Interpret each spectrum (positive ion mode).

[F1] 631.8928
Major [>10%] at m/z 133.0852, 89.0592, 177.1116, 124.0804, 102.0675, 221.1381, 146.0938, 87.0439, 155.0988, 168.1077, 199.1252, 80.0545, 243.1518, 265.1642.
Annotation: Fragments with one fitting formula: 89.0592 C4H9O2+, 87.0439 C4H7O2+. RT 4.5 min.

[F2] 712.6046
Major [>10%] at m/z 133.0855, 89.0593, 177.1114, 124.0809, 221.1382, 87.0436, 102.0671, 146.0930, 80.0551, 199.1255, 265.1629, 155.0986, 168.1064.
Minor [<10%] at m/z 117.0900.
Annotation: Fragments with one fitting formula: 89.0593 C4H9O2+, 87.0436 C4H7O2+. RT 4.5 min.

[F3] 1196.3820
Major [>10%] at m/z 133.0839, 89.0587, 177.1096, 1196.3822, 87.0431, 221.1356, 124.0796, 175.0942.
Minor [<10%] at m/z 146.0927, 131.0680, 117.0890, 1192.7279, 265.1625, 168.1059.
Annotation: Fragments with one fitting formula: 89.0587 C4H9O2+, 87.0431 C4H7O2+. RT 4.4 min.

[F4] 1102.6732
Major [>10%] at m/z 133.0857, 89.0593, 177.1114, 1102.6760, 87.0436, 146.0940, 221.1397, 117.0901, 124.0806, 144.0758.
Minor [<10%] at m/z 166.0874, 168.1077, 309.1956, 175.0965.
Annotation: Fragments with one fitting formula: 144.0758 C5H10N3O2+, 89.0593 C4H9O2+, 87.0436 C4H7O2+. RT 4.5 min.

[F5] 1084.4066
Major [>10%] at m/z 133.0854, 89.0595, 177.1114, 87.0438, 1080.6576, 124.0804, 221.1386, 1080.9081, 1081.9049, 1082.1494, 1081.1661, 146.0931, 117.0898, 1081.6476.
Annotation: Fragments with one fitting formula: 89.0595 C4H9O2+, 87.0438 C4H7O2+. RT 4.5 min.

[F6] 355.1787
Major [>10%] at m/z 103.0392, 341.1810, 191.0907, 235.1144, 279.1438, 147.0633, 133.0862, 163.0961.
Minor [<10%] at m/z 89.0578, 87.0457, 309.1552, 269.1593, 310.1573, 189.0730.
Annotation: Fragments with one fitting formula: 103.0392 C4H7O3+. RT 2.4 min.

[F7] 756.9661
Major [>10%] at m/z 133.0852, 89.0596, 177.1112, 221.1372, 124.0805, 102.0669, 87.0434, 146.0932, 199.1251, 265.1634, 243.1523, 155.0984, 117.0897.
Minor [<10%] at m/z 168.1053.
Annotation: Fragments with one fitting formula: 89.0596 C4H9O2+, 87.0434 C4H7O2+. RT 4.5 min.

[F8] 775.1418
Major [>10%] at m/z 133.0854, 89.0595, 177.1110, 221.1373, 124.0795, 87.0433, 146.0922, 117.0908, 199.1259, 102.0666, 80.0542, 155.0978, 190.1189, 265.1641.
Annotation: Fragments with one fitting formula: 117.0908 C6H13O2+, 89.0595 C4H9O2+, 87.0433 C4H7O2+. RT 4.5 min.

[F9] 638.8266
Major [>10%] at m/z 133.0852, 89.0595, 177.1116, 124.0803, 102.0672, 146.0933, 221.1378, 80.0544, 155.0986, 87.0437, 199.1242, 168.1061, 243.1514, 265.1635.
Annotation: Fragments with one fitting formula: 89.0595 C4H9O2+, 87.0437 C4H7O2+. RT 4.5 min.

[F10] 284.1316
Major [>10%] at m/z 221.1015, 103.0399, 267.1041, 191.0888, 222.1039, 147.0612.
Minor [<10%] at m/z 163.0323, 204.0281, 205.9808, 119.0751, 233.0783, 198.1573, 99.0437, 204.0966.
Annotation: Fragments: 267.1041 C14H19O3S+, 191.0888 C12H15S+, 99.0437 C5H7O2+. Best ion formula, uncertain: C14H22NO3S+. RT 1.7 min.

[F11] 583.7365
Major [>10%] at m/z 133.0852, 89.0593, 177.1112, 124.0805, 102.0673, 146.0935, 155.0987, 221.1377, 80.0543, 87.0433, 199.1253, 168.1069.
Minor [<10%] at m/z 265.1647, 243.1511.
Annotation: Fragments with one fitting formula: 89.0593 C4H9O2+, 87.0433 C4H7O2+. RT 4.5 min.

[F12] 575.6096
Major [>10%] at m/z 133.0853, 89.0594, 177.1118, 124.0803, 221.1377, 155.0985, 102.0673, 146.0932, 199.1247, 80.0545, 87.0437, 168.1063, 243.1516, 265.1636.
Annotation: Fragments with one fitting formula: 89.0594 C4H9O2+, 87.0437 C4H7O2+. RT 4.1 min.

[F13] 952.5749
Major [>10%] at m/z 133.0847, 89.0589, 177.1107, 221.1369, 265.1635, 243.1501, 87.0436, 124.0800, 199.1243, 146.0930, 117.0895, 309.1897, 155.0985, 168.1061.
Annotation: Fragments with one fitting formula: 89.0589 C4H9O2+, 87.0436 C4H7O2+. RT 4.4 min.

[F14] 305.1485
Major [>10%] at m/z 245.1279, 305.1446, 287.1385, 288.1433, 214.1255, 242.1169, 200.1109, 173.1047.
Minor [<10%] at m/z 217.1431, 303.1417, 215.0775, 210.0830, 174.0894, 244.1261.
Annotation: Candidate ion formulas, none certain: C16H21N2O4+, score 0.74. The first would be C16H20N2O4 as [M+H]+. Assuming C16H21N2O4+: fragments: 287.1385 C16H19N2O3+, 245.1279 C14H17N2O2+, 242.1169 C15H16NO2+, 174.0894 C11H12NO+. Mass differences fit C5H8O4 to 173.1047. RT 2.7 min.

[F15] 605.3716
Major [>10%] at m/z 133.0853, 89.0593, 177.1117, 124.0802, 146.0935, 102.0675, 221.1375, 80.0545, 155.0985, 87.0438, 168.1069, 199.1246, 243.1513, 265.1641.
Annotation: Peaks explained: 89.0593 C4H9O2+, 87.0438 C4H7O2+. Best ion formula, uncertain: C27H57O14+. RT 4.5 min.
Structure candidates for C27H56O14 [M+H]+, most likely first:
- COCCOCCOCCOCCOCCOCCOCCOCCOCCOCCOCCOCCOCCO (0.39)
- not listed (0.61)

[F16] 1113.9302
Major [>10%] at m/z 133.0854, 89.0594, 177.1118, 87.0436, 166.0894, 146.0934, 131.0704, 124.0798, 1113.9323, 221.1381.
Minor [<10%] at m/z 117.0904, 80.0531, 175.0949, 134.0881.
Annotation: Fragments with one fitting formula: 89.0594 C4H9O2+, 87.0436 C4H7O2+. RT 4.5 min.

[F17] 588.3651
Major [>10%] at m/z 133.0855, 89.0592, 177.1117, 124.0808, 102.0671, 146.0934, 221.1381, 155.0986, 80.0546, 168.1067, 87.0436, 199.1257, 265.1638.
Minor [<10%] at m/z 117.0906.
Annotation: Fragments with one fitting formula: 89.0592 C4H9O2+, 87.0436 C4H7O2+. RT 4.5 min.

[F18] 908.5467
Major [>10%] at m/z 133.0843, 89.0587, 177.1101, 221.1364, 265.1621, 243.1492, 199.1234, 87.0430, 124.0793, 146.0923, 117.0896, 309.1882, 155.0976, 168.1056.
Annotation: Fragments with one fitting formula: 89.0587 C4H9O2+, 87.0430 C4H7O2+. RT 4.4 min.

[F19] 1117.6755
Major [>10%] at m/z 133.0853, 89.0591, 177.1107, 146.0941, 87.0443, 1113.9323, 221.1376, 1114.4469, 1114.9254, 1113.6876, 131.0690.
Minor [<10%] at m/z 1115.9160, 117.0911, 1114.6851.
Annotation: Fragments with one fitting formula: 117.0911 C6H13O2+, 89.0591 C4H9O2+, 87.0443 C4H7O2+. RT 4.5 min.

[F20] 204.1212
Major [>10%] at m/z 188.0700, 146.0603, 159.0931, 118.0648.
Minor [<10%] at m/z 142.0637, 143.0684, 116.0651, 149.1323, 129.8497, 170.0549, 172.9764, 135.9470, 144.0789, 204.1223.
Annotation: Best ion formula, uncertain: C9H18NO4+. Some main peaks are unassigned, so the spectrum may be mixed. RT 1.5 min.

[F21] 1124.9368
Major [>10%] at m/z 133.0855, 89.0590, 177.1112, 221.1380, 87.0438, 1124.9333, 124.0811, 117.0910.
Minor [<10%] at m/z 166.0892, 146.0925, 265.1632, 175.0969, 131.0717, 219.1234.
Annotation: Fragments with one fitting formula: 117.0910 C6H13O2+, 89.0590 C4H9O2+, 87.0438 C4H7O2+. RT 4.5 min.

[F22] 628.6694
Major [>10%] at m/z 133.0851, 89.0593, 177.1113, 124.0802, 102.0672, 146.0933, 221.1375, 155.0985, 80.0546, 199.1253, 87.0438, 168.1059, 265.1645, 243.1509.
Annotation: Fragments with one fitting formula: 89.0593 C4H9O2+, 87.0438 C4H7O2+. RT 4.5 min.

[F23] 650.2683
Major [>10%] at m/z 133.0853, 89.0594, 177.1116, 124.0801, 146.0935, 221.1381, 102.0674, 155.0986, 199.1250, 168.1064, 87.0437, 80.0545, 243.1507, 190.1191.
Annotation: Fragments with one fitting formula: 89.0594 C4H9O2+, 87.0437 C4H7O2+. RT 4.5 min.

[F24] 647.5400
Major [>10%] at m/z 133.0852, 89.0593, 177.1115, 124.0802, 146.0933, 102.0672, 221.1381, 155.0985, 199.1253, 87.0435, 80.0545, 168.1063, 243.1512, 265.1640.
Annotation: Fragments with one fitting formula: 89.0593 C4H9O2+, 87.0435 C4H7O2+. RT 4.5 min.

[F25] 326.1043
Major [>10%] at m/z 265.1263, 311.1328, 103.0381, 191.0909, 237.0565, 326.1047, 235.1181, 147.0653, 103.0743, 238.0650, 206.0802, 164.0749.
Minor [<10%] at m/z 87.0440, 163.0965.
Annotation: Fragments with one fitting formula: 103.0381 C4H7O3+, 87.0440 C4H7O2+. RT 2.1 min.

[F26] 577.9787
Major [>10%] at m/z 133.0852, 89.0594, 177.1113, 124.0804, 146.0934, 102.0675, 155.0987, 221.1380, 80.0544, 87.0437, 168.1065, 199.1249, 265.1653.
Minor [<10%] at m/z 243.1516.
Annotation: Fragments with one fitting formula: 89.0594 C4H9O2+, 87.0437 C4H7O2+. RT 4.5 min.

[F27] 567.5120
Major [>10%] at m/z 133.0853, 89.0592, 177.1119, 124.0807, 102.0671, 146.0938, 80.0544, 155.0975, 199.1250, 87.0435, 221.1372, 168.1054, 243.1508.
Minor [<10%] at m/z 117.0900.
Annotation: Fragments with one fitting formula: 89.0592 C4H9O2+, 87.0435 C4H7O2+. RT 4.5 min.

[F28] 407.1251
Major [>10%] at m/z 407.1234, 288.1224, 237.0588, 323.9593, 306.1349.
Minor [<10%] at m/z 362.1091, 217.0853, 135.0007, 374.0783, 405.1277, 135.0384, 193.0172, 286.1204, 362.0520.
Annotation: Best ion formula, uncertain: C17H24N2NaO6S+. This ion alone may not settle the call. RT 2.1 min.

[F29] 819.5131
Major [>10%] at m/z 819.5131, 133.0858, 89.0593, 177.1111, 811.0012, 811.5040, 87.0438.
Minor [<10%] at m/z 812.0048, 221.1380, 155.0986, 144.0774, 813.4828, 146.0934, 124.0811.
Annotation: Fragments with one fitting formula: 89.0593 C4H9O2+, 87.0438 C4H7O2+. RT 3.8 min.

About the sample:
Species: Homo sapiens
Instrument: maXis impact HD
Extract: 90% ethanol-water
Material: stool (fecal swab)
Method: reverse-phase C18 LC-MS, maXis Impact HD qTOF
Title: American Gut Phase 1 - Metabolomics
